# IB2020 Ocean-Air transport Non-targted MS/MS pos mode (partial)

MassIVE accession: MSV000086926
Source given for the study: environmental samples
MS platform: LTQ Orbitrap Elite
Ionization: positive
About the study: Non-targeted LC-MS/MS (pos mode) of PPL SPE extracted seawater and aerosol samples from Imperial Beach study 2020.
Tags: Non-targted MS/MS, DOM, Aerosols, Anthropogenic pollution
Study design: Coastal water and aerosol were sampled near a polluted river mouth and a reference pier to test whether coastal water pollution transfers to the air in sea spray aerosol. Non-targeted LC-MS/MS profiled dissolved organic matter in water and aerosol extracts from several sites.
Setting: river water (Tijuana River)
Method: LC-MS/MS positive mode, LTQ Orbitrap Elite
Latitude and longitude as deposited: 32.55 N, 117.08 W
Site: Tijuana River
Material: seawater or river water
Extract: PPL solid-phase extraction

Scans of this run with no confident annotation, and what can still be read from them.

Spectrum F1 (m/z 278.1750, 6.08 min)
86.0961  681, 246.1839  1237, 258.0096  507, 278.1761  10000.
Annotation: Best ion formula, uncertain: C16H24NO3+.

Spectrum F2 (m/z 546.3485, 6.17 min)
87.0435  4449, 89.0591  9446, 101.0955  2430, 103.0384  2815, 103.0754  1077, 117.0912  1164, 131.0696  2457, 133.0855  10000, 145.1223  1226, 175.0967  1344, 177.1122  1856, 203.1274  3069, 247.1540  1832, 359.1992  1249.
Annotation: Ion C24H52NO12+, likely [M+NH4]+ of C24H48O12; structure open.
Chance of each structure: C=COCCOCCOCCOCCOCCOCCOCCOCCOCCOCCOCCO as [M+NH4]+: 16%; C1COCCOCCOCCOCCOCCOCCOCCOCCOCCOCCOCCO1 as [M+NH4]+: 7%; NCCOCCOCCOCCOCCOCCOCCOCCOCCOCCOCCOCCO as [M+H]+: 5%; C=CCOCC(O)COCCOCCOCCOCCOCCOCCOCCOCCOCCO as [M+NH4]+ (in silico): 3%; other: 69%
Assigned peaks: 203.1274 C10H19O4+; 177.1122 C8H17O4+; 145.1223 C8H17O2+; 133.0855 C6H13O3+; 131.0696 C6H11O3+; 117.0912 C6H13O2+; 103.0754 C5H11O2+; 103.0384 C4H7O3+; 101.0955 C6H13O+; 89.0591 C4H9O2+; 87.0435 C4H7O2+

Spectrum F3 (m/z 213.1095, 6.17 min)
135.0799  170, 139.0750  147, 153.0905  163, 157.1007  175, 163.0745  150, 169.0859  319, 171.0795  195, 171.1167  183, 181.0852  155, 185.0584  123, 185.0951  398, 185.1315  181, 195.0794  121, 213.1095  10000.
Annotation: Best ion formula, uncertain: C9H18NaO4+. This ion alone may not settle the call.

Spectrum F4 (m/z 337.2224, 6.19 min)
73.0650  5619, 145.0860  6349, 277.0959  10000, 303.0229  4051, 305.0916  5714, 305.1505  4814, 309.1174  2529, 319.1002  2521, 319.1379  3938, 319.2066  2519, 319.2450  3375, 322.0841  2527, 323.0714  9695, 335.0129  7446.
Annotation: Not annotated.

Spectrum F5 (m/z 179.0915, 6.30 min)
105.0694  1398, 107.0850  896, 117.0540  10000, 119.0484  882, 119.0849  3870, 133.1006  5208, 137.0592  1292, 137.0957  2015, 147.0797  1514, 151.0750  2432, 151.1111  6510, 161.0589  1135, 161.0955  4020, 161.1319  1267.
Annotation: Fragments with one fitting formula: 117.0540 C5H9O3+.

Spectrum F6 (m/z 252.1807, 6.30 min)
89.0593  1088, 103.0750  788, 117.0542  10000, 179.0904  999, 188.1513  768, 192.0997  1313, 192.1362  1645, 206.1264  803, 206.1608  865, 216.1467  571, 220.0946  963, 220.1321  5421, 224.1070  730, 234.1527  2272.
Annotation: Ion C11H26NO5+, likely [M+NH4]+ of C11H22O5; structure open.
Assigned peaks: 179.0904 C7H15O5+ loss of C4H11N; 117.0542 C5H9O3+; 103.0750 C5H11O2+; 89.0593 C4H9O2+

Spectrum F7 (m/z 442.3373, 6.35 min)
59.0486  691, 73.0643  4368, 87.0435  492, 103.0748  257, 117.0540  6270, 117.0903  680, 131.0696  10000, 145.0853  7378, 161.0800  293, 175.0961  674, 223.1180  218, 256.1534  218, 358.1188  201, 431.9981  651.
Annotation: Tentatively PPG (7), CC(O)COC(C)COC(C)COC(C)COC(C)COC(C)COC(C)CO (C21H44O8, [M+NH4]+). A better scan would help confirm this.
Chance of each structure for C21H44O8 [M+NH4]+: PPG (7), CC(O)COC(C)COC(C)COC(C)COC(C)COC(C)COC(C)CO: 60%; other: 40%
Assigned peaks: 175.0961 C8H15O4+; 145.0853 C7H13O3+; 131.0696 C6H11O3+; 117.0903 C6H13O2+; 117.0540 C5H9O3+; 87.0435 C4H7O2+; 73.0643 C4H9O+; 59.0486 C3H7O+

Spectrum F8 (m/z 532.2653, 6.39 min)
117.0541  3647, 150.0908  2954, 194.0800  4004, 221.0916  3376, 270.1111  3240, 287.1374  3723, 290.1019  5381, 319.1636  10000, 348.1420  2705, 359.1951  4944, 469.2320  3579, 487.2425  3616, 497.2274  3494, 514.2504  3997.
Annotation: Fragments with one fitting formula: 150.0908 C9H12NO+, 117.0541 C5H9O3+.

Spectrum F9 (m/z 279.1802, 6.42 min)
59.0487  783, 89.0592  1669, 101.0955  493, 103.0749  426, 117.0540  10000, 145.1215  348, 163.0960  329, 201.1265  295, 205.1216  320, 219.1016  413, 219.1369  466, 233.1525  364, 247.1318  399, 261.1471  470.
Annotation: Tentatively methyl 2-[2-[2-(2-butoxyethoxy)ethoxy]ethoxy]acetate, CCCCOCCOCCOCCOCC(=O)OC (C13H26O6, [M+H]+).
Chance of each structure for C13H26O6 [M+H]+: methyl 2-[2-[2-(2-butoxyethoxy)ethoxy]ethoxy]acetate, CCCCOCCOCCOCCOCC(=O)OC: 52%; CCCCOCCOCCOCCOC(=O)COC (in silico): 3%; other: 45%
Assigned peaks: 117.0540 C5H9O3+; 103.0749 C5H11O2+; 101.0955 C6H13O+; 89.0592 C4H9O2+; 59.0487 C3H7O+

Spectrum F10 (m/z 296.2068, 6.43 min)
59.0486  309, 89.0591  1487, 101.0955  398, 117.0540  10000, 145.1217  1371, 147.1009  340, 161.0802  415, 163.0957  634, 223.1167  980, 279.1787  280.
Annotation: Tentatively methyl 2-[2-[2-(2-butoxyethoxy)ethoxy]ethoxy]acetate, CCCCOCCOCCOCCOCC(=O)OC (C13H26O6, [M+NH4]+).
Chance of each structure for C13H26O6 [M+NH4]+: methyl 2-[2-[2-(2-butoxyethoxy)ethoxy]ethoxy]acetate, CCCCOCCOCCOCCOCC(=O)OC: 66%; other: 34%
Assigned peaks: 223.1167 C9H19O6+ loss of C4H11N; 163.0957 C7H15O4+; 161.0802 C7H13O4+; 145.1217 C8H17O2+; 117.0540 C5H9O3+; 89.0591 C4H9O2+

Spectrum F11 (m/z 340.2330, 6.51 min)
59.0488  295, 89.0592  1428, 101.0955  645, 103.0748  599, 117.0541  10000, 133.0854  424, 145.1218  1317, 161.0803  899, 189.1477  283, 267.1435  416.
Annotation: Likely CCCCOCCOCCOCCOCCOCC(=O)OC (C15H30O7, [M+NH4]+).
Chance of each structure for C15H30O7 [M+NH4]+: CCCCOCCOCCOCCOCCOCC(=O)OC: 73%; other: 27%
Assigned peaks: 267.1435 C11H23O7+ loss of C4H11N; 161.0803 C7H13O4+; 145.1218 C8H17O2+; 133.0854 C6H13O3+; 117.0541 C5H9O3+; 103.0748 C5H11O2+; 101.0955 C6H13O+; 89.0592 C4H9O2+

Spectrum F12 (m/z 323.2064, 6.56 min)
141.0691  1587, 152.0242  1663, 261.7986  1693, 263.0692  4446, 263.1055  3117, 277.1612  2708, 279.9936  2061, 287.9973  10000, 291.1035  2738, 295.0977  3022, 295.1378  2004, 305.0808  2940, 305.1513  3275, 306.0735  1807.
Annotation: Ion formula C15H31O7+; adduct and structure open. This ion alone may not settle the call.

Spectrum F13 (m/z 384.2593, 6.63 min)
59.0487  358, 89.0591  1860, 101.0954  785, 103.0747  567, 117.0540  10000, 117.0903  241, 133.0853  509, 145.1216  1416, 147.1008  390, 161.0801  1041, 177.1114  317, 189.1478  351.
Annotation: Likely CCCCOCCOCCOCCOCCOCCOCC(=O)OC (C17H34O8, [M+NH4]+).
Chance of each structure for C17H34O8 [M+NH4]+: CCCCOCCOCCOCCOCCOCCOCC(=O)OC: 74%; other: 26%
Assigned peaks: 161.0801 C7H13O4+; 145.1216 C8H17O2+; 133.0853 C6H13O3+; 117.0540 C5H9O3+; 103.0747 C5H11O2+; 101.0954 C6H13O+; 89.0591 C4H9O2+

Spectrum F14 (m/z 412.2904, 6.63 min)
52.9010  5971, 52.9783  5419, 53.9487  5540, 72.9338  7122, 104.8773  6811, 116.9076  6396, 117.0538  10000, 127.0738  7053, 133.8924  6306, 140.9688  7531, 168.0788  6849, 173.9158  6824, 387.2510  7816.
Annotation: Ion formula C19H42NO8+; adduct and structure open. A better scan would help confirm this.

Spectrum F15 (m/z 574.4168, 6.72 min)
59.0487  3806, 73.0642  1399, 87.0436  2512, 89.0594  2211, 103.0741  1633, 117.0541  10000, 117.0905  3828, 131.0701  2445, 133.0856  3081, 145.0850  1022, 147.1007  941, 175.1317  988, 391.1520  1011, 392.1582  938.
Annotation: Ion C27H60NO11+, likely [M+NH4]+ of C27H56O11; structure open.
Assigned peaks: 175.1317 C9H19O3+; 147.1007 C7H15O3+; 145.0850 C7H13O3+; 133.0856 C6H13O3+; 131.0701 C6H11O3+; 117.0905 C6H13O2+; 117.0541 C5H9O3+; 103.0741 C5H11O2+; 89.0594 C4H9O2+; 87.0436 C4H7O2+; 73.0642 C4H9O+; 59.0487 C3H7O+

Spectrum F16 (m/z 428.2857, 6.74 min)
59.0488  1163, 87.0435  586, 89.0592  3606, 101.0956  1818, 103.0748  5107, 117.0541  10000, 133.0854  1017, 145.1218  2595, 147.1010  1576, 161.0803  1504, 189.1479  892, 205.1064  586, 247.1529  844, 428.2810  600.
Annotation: Tentatively CCCCOCCOCCOCCOCCOCCOCCOCC(=O)OC (C19H38O9, [M+NH4]+).
Chance of each structure for C19H38O9 [M+NH4]+: CCCCOCCOCCOCCOCCOCCOCCOCC(=O)OC: 51%; CCCCOCCOCCOCCOCCOCCOCCOCCC(=O)O: 10%; other: 39%
Assigned peaks: 428.2810 C19H42NO9+ (precursor); 205.1064 C9H17O5+; 189.1479 C10H21O3+; 161.0803 C7H13O4+; 147.1010 C7H15O3+; 145.1218 C8H17O2+; 133.0854 C6H13O3+; 117.0541 C5H9O3+; 103.0748 C5H11O2+; 101.0956 C6H13O+; 89.0592 C4H9O2+; 87.0435 C4H7O2+; 59.0488 C3H7O+

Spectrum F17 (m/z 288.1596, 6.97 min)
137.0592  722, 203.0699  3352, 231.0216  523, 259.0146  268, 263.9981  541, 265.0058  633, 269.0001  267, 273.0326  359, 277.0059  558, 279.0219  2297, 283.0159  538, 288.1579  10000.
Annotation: Ion formula C17H22NO3+; adduct and structure open. A better scan would help confirm this.

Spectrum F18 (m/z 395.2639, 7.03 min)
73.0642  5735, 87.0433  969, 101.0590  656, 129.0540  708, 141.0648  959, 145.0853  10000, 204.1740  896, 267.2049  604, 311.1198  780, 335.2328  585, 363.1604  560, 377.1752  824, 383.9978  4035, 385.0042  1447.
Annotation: Best ion formula, uncertain: C19H39O8+. This ion alone may not settle the call.
Assigned peaks: 145.0853 C7H13O3+; 129.0540 C6H9O3+; 101.0590 C5H9O2+; 87.0433 C4H7O2+; 73.0642 C4H9O+

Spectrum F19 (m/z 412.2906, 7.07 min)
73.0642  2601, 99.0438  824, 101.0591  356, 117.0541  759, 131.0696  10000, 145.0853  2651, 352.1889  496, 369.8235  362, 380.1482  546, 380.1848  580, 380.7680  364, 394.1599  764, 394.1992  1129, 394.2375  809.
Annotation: Ion C19H42NO8+, likely [M+NH4]+ of C19H38O8; structure open. A better scan would help confirm this.
Assigned peaks: 145.0853 C7H13O3+; 131.0696 C6H11O3+; 117.0541 C5H9O3+; 99.0438 C5H7O2+; 73.0642 C4H9O+

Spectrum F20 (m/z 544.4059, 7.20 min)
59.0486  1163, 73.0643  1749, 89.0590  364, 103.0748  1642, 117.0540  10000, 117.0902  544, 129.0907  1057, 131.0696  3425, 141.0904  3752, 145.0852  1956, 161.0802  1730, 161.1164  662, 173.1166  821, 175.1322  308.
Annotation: Ion C26H58NO10+, likely [M+NH4]+ of C26H54O10; structure open.
Assigned peaks: 173.1166 C9H17O3+; 161.1164 C8H17O3+; 161.0802 C7H13O4+; 145.0852 C7H13O3+; 141.0904 C8H13O2+; 131.0696 C6H11O3+; 129.0907 C7H13O2+; 117.0902 C6H13O2+; 117.0540 C5H9O3+; 103.0748 C5H11O2+; 73.0643 C4H9O+; 59.0486 C3H7O+

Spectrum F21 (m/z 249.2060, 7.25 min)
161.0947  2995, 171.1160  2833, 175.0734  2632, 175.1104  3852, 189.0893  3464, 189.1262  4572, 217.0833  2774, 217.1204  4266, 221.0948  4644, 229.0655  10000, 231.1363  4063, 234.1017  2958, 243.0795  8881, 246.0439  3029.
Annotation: Best ion formula, uncertain: C13H29O4+. This spectrum alone may not be enough to confirm it.

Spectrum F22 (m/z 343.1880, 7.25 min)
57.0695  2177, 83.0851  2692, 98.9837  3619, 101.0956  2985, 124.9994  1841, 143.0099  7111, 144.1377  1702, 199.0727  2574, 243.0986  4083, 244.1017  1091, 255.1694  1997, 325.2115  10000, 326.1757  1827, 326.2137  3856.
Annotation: Ion formula C14H32O7P+; adduct and structure open.
Assigned peaks: 243.0986 C8H20O6P+; 199.0727 C6H16O5P+; 143.0099 C2H8O5P+; 124.9994 C2H6O4P+; 101.0956 C6H13O+; 98.9837 H4O4P+; 83.0851 C6H11+; 57.0695 C4H9+

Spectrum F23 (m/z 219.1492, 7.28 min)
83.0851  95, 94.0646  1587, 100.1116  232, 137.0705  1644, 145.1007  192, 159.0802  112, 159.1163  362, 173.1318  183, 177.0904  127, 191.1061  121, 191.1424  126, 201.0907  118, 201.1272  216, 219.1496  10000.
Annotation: Likely 1-cyclohexyl-3-phenylurea, O=C(Nc1ccccc1)NC1CCCCC1 (C13H18N2O, [M+H]+).
Chance of each structure for C13H18N2O [M+H]+: 1-cyclohexyl-3-phenylurea, O=C(Nc1ccccc1)NC1CCCCC1: 76%; other: 24%
Assigned peaks: 219.1496 C13H19N2O+ (precursor); 159.1163 C12H15+ loss of CH4N2O; 159.0802 C11H11O+ loss of C2H8N2; 145.1007 C11H13+ loss of C2H6N2O; 137.0705 C7H9N2O+ loss of C6H10; 100.1116 C6H14N+; 94.0646 C6H8N+; 83.0851 C6H11+

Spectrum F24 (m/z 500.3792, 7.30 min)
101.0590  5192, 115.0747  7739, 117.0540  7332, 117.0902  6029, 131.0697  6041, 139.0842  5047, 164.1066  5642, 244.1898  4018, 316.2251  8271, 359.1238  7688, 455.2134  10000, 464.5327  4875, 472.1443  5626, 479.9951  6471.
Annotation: Best ion formula, uncertain: C24H54NO9+. A better scan would help confirm this.

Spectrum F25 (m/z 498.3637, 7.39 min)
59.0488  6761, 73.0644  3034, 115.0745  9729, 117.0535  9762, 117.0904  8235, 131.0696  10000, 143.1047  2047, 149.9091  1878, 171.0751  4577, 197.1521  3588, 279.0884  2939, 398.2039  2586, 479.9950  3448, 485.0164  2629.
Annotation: Ion C24H52NO9+, likely [M+NH4]+ of C24H48O9; structure open. A better scan would help confirm this.
Assigned peaks: 197.1521 C12H21O2+; 131.0696 C6H11O3+; 117.0904 C6H13O2+; 117.0535 C5H9O3+; 115.0745 C6H11O2+; 73.0644 C4H9O+; 59.0488 C3H7O+

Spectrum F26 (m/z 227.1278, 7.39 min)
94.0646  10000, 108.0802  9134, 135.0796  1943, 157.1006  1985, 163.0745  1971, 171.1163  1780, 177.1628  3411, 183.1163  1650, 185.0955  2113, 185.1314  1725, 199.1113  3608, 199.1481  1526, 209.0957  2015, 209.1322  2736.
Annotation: Ion formula C12H19O4+; adduct and structure open. A better scan would help confirm this.

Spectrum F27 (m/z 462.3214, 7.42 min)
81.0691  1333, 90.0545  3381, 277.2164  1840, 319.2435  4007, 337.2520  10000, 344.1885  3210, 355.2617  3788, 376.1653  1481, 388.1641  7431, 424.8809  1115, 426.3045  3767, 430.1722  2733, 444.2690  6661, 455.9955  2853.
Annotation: Ion C27H44NO5+, likely [M+H]+ of C27H43NO5; structure open.

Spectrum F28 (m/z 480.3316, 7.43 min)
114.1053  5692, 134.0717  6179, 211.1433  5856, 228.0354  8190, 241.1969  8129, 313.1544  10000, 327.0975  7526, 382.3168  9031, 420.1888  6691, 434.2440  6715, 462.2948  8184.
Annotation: Ion formula C27H46NO6+; adduct and structure open. A better scan would help confirm this.

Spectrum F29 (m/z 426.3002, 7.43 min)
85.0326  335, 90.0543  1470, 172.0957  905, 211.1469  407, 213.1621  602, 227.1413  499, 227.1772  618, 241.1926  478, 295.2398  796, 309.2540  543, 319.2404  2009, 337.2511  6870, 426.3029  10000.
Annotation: Ranked ion formulas (unconfirmed): C27H40NO3+, score 0.88. Top candidate: [M+H]+ of C27H39NO3. Assuming C27H40NO3+: peaks explained: 337.2511 C24H33O+, 319.2404 C24H31+, 295.2398 C22H31+, 227.1413 C16H19O+, 213.1621 C16H21+, 211.1469 C16H19+, 172.0957 C8H14NO3+, 90.0543 C3H8NO2+.
